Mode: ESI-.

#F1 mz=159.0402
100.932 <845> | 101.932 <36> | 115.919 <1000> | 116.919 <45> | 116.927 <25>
Reads as inorganic or metal-containing ion. The spectrum may be mixed. RT 1216 s. Collision energy 21.5.

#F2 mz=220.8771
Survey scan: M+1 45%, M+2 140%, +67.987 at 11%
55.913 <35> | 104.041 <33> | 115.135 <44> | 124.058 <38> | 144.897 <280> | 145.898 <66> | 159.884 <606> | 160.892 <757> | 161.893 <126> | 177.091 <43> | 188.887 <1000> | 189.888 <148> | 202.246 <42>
Reads as inorganic or metal-containing ion. RT 1217 s. Collision energy 21.5.

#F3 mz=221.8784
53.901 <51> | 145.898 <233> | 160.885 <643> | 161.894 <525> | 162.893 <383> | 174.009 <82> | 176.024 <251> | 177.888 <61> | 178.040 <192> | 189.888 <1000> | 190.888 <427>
Reads as inorganic or metal-containing ion. RT 1217 s. Collision energy 21.5.

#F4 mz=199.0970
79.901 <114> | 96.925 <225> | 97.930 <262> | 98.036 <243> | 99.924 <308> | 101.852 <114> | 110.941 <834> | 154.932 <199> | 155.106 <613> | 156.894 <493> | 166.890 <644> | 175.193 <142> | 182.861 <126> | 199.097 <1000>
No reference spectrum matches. No confident formula. Losses from the precursor: CO2 to 155.106. The spectrum may be mixed. RT 1218 s. Collision energy 21.5.

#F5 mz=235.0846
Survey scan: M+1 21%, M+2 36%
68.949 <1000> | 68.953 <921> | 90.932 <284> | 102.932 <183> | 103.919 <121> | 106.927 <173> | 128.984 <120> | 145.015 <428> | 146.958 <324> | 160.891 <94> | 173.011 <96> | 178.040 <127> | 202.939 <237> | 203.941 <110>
Reads as inorganic or metal-containing ion. A better scan would help confirm this. RT 1219 s. Collision energy 21.5.

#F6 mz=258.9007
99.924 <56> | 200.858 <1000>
Reads as inorganic or metal-containing ion. A better scan would help confirm this. RT 1220 s. Collision energy 21.5.

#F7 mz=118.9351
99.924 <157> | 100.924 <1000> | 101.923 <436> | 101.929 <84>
Reads as inorganic or metal-containing ion. A better scan would help confirm this. The spectrum may be mixed. RT 1220 s. Collision energy 21.5.

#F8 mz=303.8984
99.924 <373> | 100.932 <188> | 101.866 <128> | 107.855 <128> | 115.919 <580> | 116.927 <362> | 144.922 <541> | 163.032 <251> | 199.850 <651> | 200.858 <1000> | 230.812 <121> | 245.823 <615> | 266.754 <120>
Reads as inorganic or metal-containing ion. RT 1222 s. Collision energy 21.5.

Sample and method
Sample origin: Solanum lycopersicum
Acquired on: Thermo Q Exactive Plus Orbitrap
Method: C30 reversed phase, negative mode
Strain: Moneymaker
Material: roots
Treatment: control (no waterlogging)
Extract: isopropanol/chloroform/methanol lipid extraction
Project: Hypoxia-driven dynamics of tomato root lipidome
